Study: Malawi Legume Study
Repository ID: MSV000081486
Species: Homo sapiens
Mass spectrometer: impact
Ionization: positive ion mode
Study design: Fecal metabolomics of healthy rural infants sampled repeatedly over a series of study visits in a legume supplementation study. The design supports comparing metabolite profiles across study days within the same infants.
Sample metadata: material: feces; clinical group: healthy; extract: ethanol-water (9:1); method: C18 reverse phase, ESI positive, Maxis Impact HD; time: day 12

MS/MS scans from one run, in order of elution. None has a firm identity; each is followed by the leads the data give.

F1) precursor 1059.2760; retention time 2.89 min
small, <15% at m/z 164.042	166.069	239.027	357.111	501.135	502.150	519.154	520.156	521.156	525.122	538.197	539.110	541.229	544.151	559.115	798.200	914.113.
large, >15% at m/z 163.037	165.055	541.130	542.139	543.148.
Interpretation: Ion formula C50H52NaO24+; adduct and structure open. Another ion of the same compound would help confirm this. Much of the strong signal is not assigned to this ion.

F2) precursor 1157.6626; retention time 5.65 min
small, <15% at m/z 111.046	130.059	148.072 [C7H11NNaO+]	195.066	249.108	284.197	302.205	306.833	320.162	367.131	447.251	448.268	585.174	849.281.
large, >15% at m/z 85.026 [C2H6NaO2+]	136.073 [C6H11NNaO+]	155.143 [C10H19O+]	283.188	301.172	301.205	411.240	593.309.
Interpretation: Best ion formula, uncertain: C60H100N2NaO14P2+. Another ion of the same compound would help confirm this.

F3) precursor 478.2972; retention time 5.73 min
small, <15% at m/z 95.086 [C7H11+]	111.049	111.075	117.997	124.087	173.019 [C3H10O6P+]	265.047 [C9H14O7P+]	282.283	306.273	337.106	337.228	340.294	349.228	370.719	419.289 [C22H44O5P+ (CHNO2 lost)]	421.006	453.016	460.284 [C23H43NO6P+ (H2O lost)]	475.272.
large, >15% at m/z 337.274 [C21H37O3+]	339.291 [C21H39O3+]	478.294 [precursor].
Interpretation: Ion formula C23H45NO7P+; adduct and structure open. A better scan would help confirm this.

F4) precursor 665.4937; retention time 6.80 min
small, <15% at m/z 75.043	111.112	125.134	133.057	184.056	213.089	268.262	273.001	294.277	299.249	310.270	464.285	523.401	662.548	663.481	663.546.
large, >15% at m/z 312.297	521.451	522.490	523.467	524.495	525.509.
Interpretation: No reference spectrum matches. No confident formula. Low-mass fragments fit 75.043 C3H7O2+.

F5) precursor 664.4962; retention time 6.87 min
small, <15% at m/z 85.027	111.119	123.124	124.995	151.076	184.069	203.829	219.228	225.210	264.285	268.266	313.270	337.314	479.250	506.494 [C33H64NO2+]	521.471 [C30H66O4P+]	522.479	522.530.
large, >15% at m/z 523.474 [C33H63O4+]	524.495	525.505	664.497 [precursor].
Interpretation: Best ion formula, uncertain: C35H71NO8P+. A better scan would help confirm this.

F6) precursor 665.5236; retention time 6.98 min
small, <15% at m/z 97.101	240.275	253.105	260.920	284.297	298.280	337.110	404.258	463.548	506.498	507.503	522.489 [C33H64NO3+]	523.397	526.525	546.369	622.461	663.473.
large, >15% at m/z 522.516	523.479 [C32H63N2O3+]	524.502 [C33H66NO3+]	525.507	665.529 [precursor].
Interpretation: Best ion formula, uncertain: C35H74N2O7P+.
